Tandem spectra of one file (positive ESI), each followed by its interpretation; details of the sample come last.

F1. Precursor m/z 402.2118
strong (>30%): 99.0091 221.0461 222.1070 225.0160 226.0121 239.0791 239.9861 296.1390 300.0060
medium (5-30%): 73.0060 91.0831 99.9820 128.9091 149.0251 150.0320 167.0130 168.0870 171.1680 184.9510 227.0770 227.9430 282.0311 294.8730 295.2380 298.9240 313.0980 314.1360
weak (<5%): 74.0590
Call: Reads as siloxane background ion. A better scan would help confirm this. Retention time: 48.8 min.

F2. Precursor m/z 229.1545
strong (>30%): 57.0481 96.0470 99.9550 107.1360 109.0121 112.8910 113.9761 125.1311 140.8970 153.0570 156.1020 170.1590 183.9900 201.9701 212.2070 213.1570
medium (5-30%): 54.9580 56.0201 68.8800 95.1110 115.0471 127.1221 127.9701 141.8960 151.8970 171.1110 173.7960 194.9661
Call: Tentative composition C11H21N2O3+. A better scan would help confirm this. Much of the strong signal is not assigned to this ion. Retention time: 48.8 min.

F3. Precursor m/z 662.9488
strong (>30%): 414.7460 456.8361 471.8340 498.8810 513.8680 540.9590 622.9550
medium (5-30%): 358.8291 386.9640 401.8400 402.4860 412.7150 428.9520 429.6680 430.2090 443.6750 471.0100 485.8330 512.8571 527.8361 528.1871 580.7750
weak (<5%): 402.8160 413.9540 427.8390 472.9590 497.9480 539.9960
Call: Reads as inorganic or metal-containing ion. Retention time: 48.8 min.

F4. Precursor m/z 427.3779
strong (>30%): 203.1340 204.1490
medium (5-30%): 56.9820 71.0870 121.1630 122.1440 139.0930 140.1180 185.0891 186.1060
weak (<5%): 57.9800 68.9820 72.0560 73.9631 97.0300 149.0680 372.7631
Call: Ion formula C26H51O4+; adduct and structure open. A better scan would help confirm this. Much of the strong signal is not assigned to this ion. Retention time: 48.8 min.

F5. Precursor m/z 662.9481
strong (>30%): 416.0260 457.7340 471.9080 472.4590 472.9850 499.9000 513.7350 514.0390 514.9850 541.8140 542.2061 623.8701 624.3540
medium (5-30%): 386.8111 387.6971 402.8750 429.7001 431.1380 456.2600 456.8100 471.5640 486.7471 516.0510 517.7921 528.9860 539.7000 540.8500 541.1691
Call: Reads as inorganic or metal-containing ion. Retention time: 48.8 min.

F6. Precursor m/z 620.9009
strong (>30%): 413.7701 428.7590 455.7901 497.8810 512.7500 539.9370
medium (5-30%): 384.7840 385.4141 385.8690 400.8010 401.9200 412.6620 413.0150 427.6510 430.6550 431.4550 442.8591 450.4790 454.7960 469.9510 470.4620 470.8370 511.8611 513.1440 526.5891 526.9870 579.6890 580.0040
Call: Reads as inorganic or metal-containing ion. Retention time: 48.8 min.

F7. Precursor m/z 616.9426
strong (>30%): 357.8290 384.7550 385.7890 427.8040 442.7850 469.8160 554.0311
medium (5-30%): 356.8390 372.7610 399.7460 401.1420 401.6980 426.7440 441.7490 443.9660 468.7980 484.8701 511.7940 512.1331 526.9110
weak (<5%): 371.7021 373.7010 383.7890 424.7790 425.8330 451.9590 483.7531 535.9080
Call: Reads as inorganic or metal-containing ion. Retention time: 48.8 min.

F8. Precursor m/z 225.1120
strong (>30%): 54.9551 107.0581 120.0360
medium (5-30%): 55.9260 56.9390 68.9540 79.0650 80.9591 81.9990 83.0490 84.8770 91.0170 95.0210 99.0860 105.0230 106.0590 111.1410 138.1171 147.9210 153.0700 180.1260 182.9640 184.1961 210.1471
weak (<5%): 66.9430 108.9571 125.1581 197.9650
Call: Ion formula C12H17O4+; adduct and structure open. A better scan would help confirm this. Much of the strong signal is not assigned to this ion. Retention time: 48.8 min.

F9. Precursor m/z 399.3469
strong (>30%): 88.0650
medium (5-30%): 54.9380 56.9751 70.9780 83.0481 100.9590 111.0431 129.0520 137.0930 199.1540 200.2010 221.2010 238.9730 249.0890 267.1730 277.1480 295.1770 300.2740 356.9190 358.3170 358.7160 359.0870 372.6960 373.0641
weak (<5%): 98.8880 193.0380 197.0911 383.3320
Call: Tentative composition C24H47O4+. Much of the strong signal is not assigned to this ion. Retention time: 48.8 min.

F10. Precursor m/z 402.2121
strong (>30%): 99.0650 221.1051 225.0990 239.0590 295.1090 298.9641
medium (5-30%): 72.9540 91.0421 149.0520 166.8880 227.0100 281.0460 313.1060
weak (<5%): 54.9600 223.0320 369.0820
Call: Reads as siloxane background ion. A better scan would help confirm this. Retention time: 48.8 min.

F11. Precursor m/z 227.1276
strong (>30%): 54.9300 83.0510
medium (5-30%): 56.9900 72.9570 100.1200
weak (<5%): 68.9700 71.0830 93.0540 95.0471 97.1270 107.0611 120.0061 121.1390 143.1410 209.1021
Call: Ion formula C12H19O4+; adduct and structure open. A better scan would help confirm this. Much of the strong signal is not assigned to this ion. Retention time: 48.8 min.

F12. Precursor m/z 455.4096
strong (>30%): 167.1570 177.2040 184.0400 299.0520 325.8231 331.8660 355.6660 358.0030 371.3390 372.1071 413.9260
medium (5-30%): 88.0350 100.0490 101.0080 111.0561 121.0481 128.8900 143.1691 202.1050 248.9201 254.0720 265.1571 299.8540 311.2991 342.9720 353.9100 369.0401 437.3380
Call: Unknown. Retention time: 48.8 min.

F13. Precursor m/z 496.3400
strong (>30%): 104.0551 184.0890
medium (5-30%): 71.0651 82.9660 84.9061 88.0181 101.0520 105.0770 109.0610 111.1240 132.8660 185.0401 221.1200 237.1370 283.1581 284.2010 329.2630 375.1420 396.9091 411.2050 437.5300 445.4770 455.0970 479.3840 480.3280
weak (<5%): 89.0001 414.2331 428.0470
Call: Tentative composition C24H51NO7P+. A better scan would help confirm this. Retention time: 48.8 min.

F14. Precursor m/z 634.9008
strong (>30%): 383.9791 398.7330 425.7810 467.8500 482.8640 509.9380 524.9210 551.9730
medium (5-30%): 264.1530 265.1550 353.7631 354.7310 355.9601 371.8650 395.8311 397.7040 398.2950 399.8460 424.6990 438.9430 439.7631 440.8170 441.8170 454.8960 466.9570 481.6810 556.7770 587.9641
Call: Reads as inorganic or metal-containing ion. Retention time: 48.8 min.

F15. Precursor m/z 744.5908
strong (>30%): 184.0370 [C4H11NO5P+]
medium (5-30%): 413.8801 428.0990 497.8580 513.0301 539.8881 603.4140 603.8331 621.5760 621.8890 622.2270 681.5350
weak (<5%): 86.0800 276.1100 385.7450 429.0391 442.9140 455.6630 470.6741 471.0131 496.8371 505.4420 511.7490 522.0541 526.8010 539.2110 561.8540 726.6580
Call: Tentatively the lipid PE 37:0 (C42H84NO8P, [M+H-H2O]+). Retention time: 48.8 min.

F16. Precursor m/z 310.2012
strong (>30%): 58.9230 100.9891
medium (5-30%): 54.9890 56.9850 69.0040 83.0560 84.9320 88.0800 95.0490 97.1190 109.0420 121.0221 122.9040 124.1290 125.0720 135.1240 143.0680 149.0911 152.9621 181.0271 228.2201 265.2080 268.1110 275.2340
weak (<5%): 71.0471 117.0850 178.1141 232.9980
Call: Tentative composition C17H28NO4+. Much of the strong signal is not assigned to this ion. Retention time: 48.8 min.

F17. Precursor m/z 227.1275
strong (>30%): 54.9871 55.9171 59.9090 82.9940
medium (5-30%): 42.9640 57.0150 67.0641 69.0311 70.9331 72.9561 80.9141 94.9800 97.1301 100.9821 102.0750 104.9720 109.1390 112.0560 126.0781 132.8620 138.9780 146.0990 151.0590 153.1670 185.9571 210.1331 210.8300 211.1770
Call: Tentative composition C12H19O4+. A better scan would help confirm this. Much of the strong signal is not assigned to this ion. Retention time: 48.8 min.

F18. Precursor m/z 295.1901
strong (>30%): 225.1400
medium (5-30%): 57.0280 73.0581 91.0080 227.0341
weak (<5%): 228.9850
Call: Reads as siloxane background ion. A better scan would help confirm this. Retention time: 48.8 min.

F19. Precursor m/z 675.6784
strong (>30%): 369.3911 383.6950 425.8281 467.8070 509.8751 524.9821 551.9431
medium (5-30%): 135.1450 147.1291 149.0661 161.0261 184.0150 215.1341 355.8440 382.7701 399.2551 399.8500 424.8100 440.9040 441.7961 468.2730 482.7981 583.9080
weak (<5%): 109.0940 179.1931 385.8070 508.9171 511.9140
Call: Reads as inorganic or metal-containing ion. Retention time: 48.8 min.

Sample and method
Sample origin: Homo sapiens
Instrument: Orbitrap Eclipse
Preparation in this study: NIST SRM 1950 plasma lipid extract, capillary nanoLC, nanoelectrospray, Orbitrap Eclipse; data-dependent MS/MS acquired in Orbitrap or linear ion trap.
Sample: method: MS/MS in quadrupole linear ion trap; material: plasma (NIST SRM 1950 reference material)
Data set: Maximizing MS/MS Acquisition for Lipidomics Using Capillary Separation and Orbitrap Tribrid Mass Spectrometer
